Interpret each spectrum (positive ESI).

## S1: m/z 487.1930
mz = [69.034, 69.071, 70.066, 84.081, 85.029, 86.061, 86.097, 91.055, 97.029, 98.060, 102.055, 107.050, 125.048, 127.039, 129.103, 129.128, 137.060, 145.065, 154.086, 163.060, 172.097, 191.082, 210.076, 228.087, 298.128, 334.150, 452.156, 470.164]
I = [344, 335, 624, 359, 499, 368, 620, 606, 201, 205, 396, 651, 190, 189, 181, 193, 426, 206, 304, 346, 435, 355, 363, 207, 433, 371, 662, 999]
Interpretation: Tentative composition C21H31N2O11+. Another ion of the same compound would help confirm this. RT = 7.1 min.
Assigned peaks: m/z 452.156 C21H26NO10+ loss of H2O + NH3; m/z 210.076 C10H12NO4+; m/z 191.082 C10H11N2O2+; m/z 172.097 C8H14NO3+; m/z 163.060 C6H11O5+; m/z 154.086 C8H12NO2+; m/z 145.065 C10H9O+; m/z 137.060 C8H9O2+; m/z 129.128 C8H17O+; m/z 129.103 C6H13N2O+; m/z 127.039 C6H7O3+; m/z 125.048 C6H7NO2+•; m/z 107.050 C7H7O+; m/z 102.055 C4H8NO2+; m/z 98.060 C5H8NO+; m/z 97.029 C5H5O2+; m/z 91.055 C7H7+; m/z 86.097 C5H12N+; m/z 86.061 C4H8NO+; m/z 85.029 C4H5O2+; m/z 84.081 C5H10N+; m/z 70.066 C4H8N+; m/z 69.071 C5H9+; m/z 69.034 C4H5O+

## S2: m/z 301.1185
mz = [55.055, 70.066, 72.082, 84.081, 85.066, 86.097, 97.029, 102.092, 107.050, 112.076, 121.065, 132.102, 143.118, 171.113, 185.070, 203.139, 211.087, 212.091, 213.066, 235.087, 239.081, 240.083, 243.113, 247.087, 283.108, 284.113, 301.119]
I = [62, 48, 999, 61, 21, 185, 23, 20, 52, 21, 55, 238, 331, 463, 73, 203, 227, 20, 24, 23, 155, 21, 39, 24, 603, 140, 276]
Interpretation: Tentatively 3,4,5-trihydroxy-1-(9H-pyrido[3,4-b]indol-1-yl)pentan-1-one, O=C(CC(O)C(O)CO)c1nccc2c1[nH]c1ccccc12 or a related isomer (C16H16N2O4, [M+H]+). RT = 7.1 min.
Assigned peaks: m/z 301.119 C16H17N2O4+ precursor; m/z 283.108 C16H15N2O3+ loss of H2O; m/z 211.087 C13H11N2O+ loss of C3H6O3; m/z 121.065 C8H9O+; m/z 107.050 C7H7O+; m/z 84.081 C5H10N+; m/z 72.082 C4H10N+; m/z 70.066 C4H8N+; m/z 55.055 C4H7+
Candidates for C16H16N2O4 [M+H]+, with the chance of each: 3,4,5-trihydroxy-1-(9H-pyrido[3,4-b]indol-1-yl)pentan-1-one, O=C(CC(O)C(O)CO)c1nccc2c1[nH]c1ccccc12: 0.29; other: 0.71

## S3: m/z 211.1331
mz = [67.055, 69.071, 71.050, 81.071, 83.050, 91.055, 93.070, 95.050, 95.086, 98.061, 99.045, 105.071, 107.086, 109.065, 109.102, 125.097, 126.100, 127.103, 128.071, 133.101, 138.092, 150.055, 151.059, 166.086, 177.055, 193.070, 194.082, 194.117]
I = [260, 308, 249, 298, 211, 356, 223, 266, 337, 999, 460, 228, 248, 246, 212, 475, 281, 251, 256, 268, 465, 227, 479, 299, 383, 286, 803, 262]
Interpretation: Composition C12H19O3+; not identified further. RT = 7.1 min.
Assigned peaks: m/z 133.101 C10H13+ loss of C2H6O3; m/z 125.097 C8H13O+ loss of C4H6O2; m/z 109.102 C8H13+; m/z 109.065 C7H9O+; m/z 107.086 C8H11+; m/z 105.071 C8H9+; m/z 99.045 C5H7O2+; m/z 95.086 C7H11+; m/z 95.050 C6H7O+; m/z 93.070 C7H9+; m/z 91.055 C7H7+; m/z 83.050 C5H7O+; m/z 81.071 C6H9+; m/z 71.050 C4H7O+; m/z 69.071 C5H9+; m/z 67.055 C5H7+
Candidates for C12H18O3 [M+H]+, with the chance of each: Jasmonic acid, CCC=CCC1C(=O)CCC1CC(=O)O: 0.09; 4,7,7-trimethyl-3,4,4a,6,8,8a-hexahydrochromene-2,5-dione, CC1CC(=O)OC2CC(C)(C)CC(=O)C12: 0.05; Hexamethylcyclohexane-1,3,5-trione, CC1(C)C(=O)C(C)(C)C(=O)C(C)(C)C1=O: 0.03; other: 0.83

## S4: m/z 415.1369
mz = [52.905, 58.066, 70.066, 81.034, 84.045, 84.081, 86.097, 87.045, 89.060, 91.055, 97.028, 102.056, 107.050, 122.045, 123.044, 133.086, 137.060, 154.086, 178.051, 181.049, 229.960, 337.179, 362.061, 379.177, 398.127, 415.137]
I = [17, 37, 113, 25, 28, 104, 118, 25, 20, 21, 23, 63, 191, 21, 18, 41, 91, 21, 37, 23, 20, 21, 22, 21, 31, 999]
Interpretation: Small ions: 133.086 C6H13O3+, 107.050 C7H7O+, 97.028 C5H5O2+, 91.055 C7H7+, 89.060 C4H9O2+, 87.045 C4H7O2+, 86.097 C5H12N+, 84.081 C5H10N+, 84.045 C4H6NO+, 81.034 C5H5O+, 70.066 C4H8N+. Commonly read as 133.086 (polyethylene glycol unit), 86.097 (leucine or isoleucine immonium), 84.081 (lysine or pipecolate immonium), though other structures fit. RT = 7.1 min

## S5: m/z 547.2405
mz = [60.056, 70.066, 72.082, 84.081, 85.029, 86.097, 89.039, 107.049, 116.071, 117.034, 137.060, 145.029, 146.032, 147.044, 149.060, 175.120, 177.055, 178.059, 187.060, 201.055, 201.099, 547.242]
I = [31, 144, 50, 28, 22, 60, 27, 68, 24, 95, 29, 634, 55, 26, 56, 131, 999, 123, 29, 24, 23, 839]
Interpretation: Ranked ion formulas (unconfirmed): C26H35N4O9+ (score 0.11, explains 81%). Small ions: 107.049 C7H7O+, 86.097 C5H12N+. RT = 7.2 min

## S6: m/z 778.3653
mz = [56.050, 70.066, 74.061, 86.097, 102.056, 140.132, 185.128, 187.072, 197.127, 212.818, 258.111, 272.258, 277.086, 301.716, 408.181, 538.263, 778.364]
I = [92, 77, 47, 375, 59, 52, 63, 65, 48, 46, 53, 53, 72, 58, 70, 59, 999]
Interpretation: Small ions: 102.056 C4H8NO2+, 86.097 C5H12N+, 74.061 C3H8NO+, 70.066 C4H8N+, 56.050 C3H6N+. Commonly read as 86.097 (leucine or isoleucine immonium), 70.066 (proline immonium), though other structures fit. RT = 7.2 min

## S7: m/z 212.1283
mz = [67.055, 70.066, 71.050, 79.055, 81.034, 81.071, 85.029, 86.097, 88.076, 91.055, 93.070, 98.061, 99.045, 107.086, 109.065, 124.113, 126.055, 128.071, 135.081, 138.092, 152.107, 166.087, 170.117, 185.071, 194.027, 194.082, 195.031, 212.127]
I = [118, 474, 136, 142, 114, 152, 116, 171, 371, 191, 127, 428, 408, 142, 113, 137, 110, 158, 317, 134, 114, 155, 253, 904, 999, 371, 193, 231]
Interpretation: Tentative composition C11H18NO3+. RT = 7.2 min.
Assigned peaks: m/z 212.127 C11H18NO3+ precursor; m/z 170.117 C9H16NO2+ loss of C2H2O; m/z 166.087 C9H12NO2+ loss of C2H6O; m/z 152.107 C9H14NO+ loss of C2H4O2; m/z 138.092 C8H12NO+ loss of C3H6O2; m/z 135.081 C9H11O+ loss of C2H7NO2; m/z 128.071 C6H10NO2+ loss of C5H8O; m/z 126.055 C6H8NO2+ loss of C5H10O; m/z 124.113 C8H14N+ loss of C3H4O3; m/z 109.065 C7H9O+; m/z 107.086 C8H11+; m/z 99.045 C5H7O2+; m/z 98.061 C5H8NO+; m/z 93.070 C7H9+; m/z 91.055 C7H7+; m/z 88.076 C4H10NO+; m/z 86.097 C5H12N+; m/z 85.029 C4H5O2+; m/z 81.071 C6H9+; m/z 81.034 C5H5O+; m/z 79.055 C6H7+; m/z 71.050 C4H7O+; m/z 70.066 C4H8N+; m/z 67.055 C5H7+

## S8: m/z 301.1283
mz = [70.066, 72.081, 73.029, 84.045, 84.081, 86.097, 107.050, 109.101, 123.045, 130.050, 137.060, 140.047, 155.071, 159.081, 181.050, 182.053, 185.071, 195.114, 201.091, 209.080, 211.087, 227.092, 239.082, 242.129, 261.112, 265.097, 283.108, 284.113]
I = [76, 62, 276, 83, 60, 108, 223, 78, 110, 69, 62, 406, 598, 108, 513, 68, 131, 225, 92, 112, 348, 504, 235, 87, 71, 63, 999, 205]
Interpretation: Neutral losses: C6H10O4 to 155.071. Small ions: 155.071 C8H11O3+, 130.050 C5H8NO3+, 123.045 C7H7O2+, 109.101 C8H13+, 107.050 C7H7O+, 86.097 C5H12N+, 84.081 C5H10N+, 84.045 C4H6NO+, 72.081 C4H10N+, 70.066 C4H8N+. RT = 7.2 min

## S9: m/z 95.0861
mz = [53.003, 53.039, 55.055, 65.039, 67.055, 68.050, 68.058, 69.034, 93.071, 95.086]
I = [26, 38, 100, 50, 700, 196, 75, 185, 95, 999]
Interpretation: Neutral losses: C2H4 to 67.055. Small ions: 93.071 C7H9+. RT = 7.2 min

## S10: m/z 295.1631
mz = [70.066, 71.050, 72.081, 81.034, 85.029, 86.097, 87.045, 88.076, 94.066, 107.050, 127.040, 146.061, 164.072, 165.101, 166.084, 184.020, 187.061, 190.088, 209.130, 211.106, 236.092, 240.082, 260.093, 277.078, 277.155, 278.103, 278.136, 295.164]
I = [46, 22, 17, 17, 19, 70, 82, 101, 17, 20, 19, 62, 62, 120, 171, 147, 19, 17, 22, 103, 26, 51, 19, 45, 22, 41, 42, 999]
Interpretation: C13H24N2NaO4+; most likely C13H24N2O4 as [M+Na]+. No structure assigned. This scan alone may not settle the call. RT = 7.2 min.
Assigned peaks: m/z 295.164 C13H24N2NaO4+ precursor; m/z 278.136 C13H21NNaO4+ loss of NH3; m/z 211.106 C8H16N2NaO3+ loss of C5H8O; m/z 209.130 C11H17N2O2+ loss of C2H7NaO2; m/z 166.084 C7H13NNaO2+; m/z 165.101 C7H14N2NaO+; m/z 146.061 C9H8NO+; m/z 127.040 C6H7O3+; m/z 107.050 C7H7O+; m/z 94.066 C6H8N+; m/z 88.076 C4H10NO+; m/z 87.045 C4H7O2+; m/z 86.097 C5H12N+; m/z 85.029 C4H5O2+; m/z 81.034 C5H5O+; m/z 72.081 C4H10N+; m/z 71.050 C4H7O+; m/z 70.066 C4H8N+
Candidates for C13H24N2O4 [M+Na]+, with the chance of each: CCCCC(=O)NC(CCCCNC(C)=O)C(=O)O (in silico): 0.14; CC(=O)NCCCCC(NC(=O)CC(C)C)C(=O)O (in silico): 0.05; other: 0.81

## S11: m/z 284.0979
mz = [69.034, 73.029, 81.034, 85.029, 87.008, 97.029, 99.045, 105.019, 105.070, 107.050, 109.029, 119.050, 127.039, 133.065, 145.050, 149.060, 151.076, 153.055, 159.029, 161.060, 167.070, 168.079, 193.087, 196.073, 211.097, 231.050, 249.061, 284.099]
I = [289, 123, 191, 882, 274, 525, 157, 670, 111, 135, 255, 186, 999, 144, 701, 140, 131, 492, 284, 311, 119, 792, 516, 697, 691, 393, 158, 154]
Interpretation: C9H18NO9+; most likely C9H14O9 as [M+NH4]+. No structure assigned. This scan alone may not settle the call. RT = 7.2 min.
Assigned peaks: m/z 284.099 C9H18NO9+ precursor; m/z 249.061 C9H13O8+ loss of H2O + NH3; m/z 231.050 C9H11O7+ loss of 2 H2O + NH3; m/z 159.029 C6H7O5+; m/z 153.055 C8H9O3+; m/z 145.050 C6H9O4+; m/z 127.039 C6H7O3+; m/z 119.050 C8H7O+; m/z 109.029 C6H5O2+; m/z 107.050 C7H7O+; m/z 105.070 C8H9+; m/z 105.019 C3H5O4+; m/z 99.045 C5H7O2+; m/z 97.029 C5H5O2+; m/z 87.008 C3H3O3+; m/z 85.029 C4H5O2+; m/z 81.034 C5H5O+; m/z 73.029 C3H5O2+; m/z 69.034 C4H5O+
Candidates for C9H14O9 [M+NH4]+, with the chance of each: O=C(O)CC(=O)OCC1OC(O)C(O)C(O)C1O: 0.31; other: 0.69

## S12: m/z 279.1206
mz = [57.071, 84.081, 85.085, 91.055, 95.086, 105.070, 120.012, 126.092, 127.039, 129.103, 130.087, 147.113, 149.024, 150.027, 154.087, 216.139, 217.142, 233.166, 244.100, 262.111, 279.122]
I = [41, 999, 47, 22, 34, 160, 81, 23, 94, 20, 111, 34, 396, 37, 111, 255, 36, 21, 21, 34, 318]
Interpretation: Small ions: 154.087 C8H12NO2+, 130.087 C6H12NO2+, 127.039 C6H7O3+, 105.070 C8H9+, 84.081 C5H10N+. Commonly read as 84.081 (lysine or pipecolate immonium), though other structures fit. RT = 7.3 min

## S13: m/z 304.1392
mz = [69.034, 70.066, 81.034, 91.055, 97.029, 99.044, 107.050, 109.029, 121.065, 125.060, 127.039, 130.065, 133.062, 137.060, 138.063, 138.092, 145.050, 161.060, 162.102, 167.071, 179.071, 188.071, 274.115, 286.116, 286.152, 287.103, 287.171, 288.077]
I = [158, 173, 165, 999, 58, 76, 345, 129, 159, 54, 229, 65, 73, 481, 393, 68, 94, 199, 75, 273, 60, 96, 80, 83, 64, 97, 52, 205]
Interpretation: Tentative composition C13H22NO7+. RT = 7.3 min.
Assigned peaks: m/z 188.071 C11H10NO2+; m/z 179.071 C10H11O3+; m/z 167.071 C9H11O3+; m/z 161.060 C10H9O2+; m/z 145.050 C6H9O4+; m/z 138.092 C8H12NO+; m/z 137.060 C8H9O2+; m/z 130.065 C9H8N+; m/z 127.039 C6H7O3+; m/z 125.060 C7H9O2+; m/z 121.065 C8H9O+; m/z 109.029 C6H5O2+; m/z 107.050 C7H7O+; m/z 99.044 C5H7O2+; m/z 97.029 C5H5O2+; m/z 91.055 C7H7+; m/z 81.034 C5H5O+; m/z 70.066 C4H8N+; m/z 69.034 C4H5O+

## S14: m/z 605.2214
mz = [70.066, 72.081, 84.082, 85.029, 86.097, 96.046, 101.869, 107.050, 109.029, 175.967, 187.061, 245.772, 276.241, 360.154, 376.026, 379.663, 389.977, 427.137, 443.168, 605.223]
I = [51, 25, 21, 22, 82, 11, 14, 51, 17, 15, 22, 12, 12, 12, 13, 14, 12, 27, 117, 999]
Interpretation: Small ions: 109.029 C6H5O2+, 107.050 C7H7O+, 86.097 C5H12N+, 85.029 C4H5O2+, 72.081 C4H10N+. Commonly read as 86.097 (leucine or isoleucine immonium), though other structures fit. RT = 7.3 min

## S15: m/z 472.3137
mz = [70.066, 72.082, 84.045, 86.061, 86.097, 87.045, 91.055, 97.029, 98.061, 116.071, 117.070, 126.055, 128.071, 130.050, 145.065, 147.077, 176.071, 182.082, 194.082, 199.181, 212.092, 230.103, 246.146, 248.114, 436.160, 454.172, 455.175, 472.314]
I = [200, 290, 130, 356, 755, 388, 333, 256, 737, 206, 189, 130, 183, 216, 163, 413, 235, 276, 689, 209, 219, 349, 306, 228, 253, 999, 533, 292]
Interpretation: C22H42N5O6+; most likely C22H41N5O6 as [M+H]+. No structure assigned. This scan alone may not settle the call. RT = 7.3 min.
Assigned peaks: m/z 472.314 C22H42N5O6+ precursor; m/z 248.114 C10H18NO6+; m/z 246.146 C10H20N3O4+; m/z 230.103 C10H16NO5+; m/z 212.092 C10H14NO4+; m/z 199.181 C11H23N2O+; m/z 194.082 C10H12NO3+; m/z 182.082 C9H12NO3+; m/z 176.071 C10H10NO2+; m/z 147.077 C5H11N2O3+; m/z 145.065 C10H9O+; m/z 130.050 C5H8NO3+; m/z 128.071 C6H10NO2+; m/z 126.055 C6H8NO2+; m/z 117.070 C9H9+; m/z 116.071 C5H10NO2+; m/z 98.061 C5H8NO+; m/z 97.029 C5H5O2+; m/z 91.055 C7H7+; m/z 87.045 C4H7O2+; m/z 86.097 C5H12N+; m/z 86.061 C4H8NO+; m/z 84.045 C4H6NO+; m/z 72.082 C4H10N+; m/z 70.066 C4H8N+

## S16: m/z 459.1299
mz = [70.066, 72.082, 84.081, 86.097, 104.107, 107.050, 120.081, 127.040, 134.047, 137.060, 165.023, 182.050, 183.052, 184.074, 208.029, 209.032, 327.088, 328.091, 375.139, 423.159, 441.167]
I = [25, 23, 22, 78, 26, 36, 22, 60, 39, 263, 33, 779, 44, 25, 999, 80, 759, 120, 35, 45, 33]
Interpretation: Likely CSc1nc(NC(=O)NC(C(=O)O)C(C)O)c2ncn(C3OC(CO)C(O)C3O)c2n1 (C16H22N6O8S, [M+H]+). Class: Purine nucleosides. RT = 7.3 min.
Assigned peaks: m/z 327.088 C11H15N6O4S+ from *n1cnc2c(NC(=O)NC(C(=O)O)C(C)O)nc(SC)nc21; m/z 182.050 C6H8N5S+; m/z 127.040 C6H7O3+; m/z 86.097 C5H12N+
Candidates for C16H22N6O8S [M+H]+, with the chance of each: CSc1nc(NC(=O)NC(C(=O)O)C(C)O)c2ncn(C3OC(CO)C(O)C3O)c2n1: 0.73; other: 0.27

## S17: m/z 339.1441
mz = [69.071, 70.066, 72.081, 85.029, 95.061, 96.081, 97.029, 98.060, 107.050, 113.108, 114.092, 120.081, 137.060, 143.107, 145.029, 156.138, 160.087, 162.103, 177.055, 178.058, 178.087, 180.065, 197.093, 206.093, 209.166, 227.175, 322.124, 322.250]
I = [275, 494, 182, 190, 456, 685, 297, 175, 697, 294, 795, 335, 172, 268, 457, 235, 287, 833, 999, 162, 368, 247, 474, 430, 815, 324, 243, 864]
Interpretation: Small ions: 162.103 C9H12N3+, 156.138 C9H18NO+, 120.081 C8H10N+, 114.092 C6H12NO+, 113.108 C6H13N2+, 107.050 C7H7O+, 98.060 C5H8NO+, 97.029 C5H5O2+, 96.081 C6H10N+, 95.061 C5H7N2+, 85.029 C4H5O2+, 72.081 C4H10N+, 69.071 C5H9+. Commonly read as 120.081 (phenylalanine immonium), though other structures fit. RT = 7.4 min

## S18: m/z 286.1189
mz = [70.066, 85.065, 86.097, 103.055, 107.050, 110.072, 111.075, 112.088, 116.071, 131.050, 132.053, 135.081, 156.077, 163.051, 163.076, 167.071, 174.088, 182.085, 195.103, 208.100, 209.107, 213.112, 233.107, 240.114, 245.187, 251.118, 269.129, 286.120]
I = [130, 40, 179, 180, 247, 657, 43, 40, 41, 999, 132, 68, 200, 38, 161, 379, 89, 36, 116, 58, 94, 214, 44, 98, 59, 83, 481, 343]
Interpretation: C15H16N3O3+; most likely C15H15N3O3 as [M+H]+. No structure assigned. RT = 7.4 min.
Assigned peaks: m/z 286.120 C15H16N3O3+ precursor; m/z 240.114 C14H14N3O+ loss of CH2O2; m/z 209.107 C14H13N2+ loss of CH3NO3; m/z 167.071 C9H11O3+; m/z 163.076 C10H11O2+; m/z 156.077 C6H10N3O2+; m/z 135.081 C9H11O+; m/z 131.050 C9H7O+; m/z 116.071 C5H10NO2+; m/z 112.088 C5H10N3+; m/z 110.072 C5H8N3+; m/z 107.050 C7H7O+; m/z 103.055 C8H7+; m/z 85.065 C5H9O+; m/z 70.066 C4H8N+

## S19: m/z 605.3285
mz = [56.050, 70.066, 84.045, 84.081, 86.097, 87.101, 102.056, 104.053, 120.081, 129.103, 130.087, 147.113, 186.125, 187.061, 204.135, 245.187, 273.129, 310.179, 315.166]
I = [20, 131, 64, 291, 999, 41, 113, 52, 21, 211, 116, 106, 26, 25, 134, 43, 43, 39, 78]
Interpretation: Ranked ion formulas (unconfirmed): C28H49N2O12+ (score 0.35, explains 76%). Small ions: 147.113 C6H15N2O2+, 130.087 C6H12NO2+, 129.103 C6H13N2O+, 102.056 C4H8NO2+, 86.097 C5H12N+, 84.081 C5H10N+, 84.045 C4H6NO+. Commonly read as 86.097 (leucine or isoleucine immonium), 84.081 (lysine or pipecolate immonium), though other structures fit. RT = 7.4 min

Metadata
Organism: Cyrtopodium glutiniferum
MS platform: Q Exactive Plus
Preparation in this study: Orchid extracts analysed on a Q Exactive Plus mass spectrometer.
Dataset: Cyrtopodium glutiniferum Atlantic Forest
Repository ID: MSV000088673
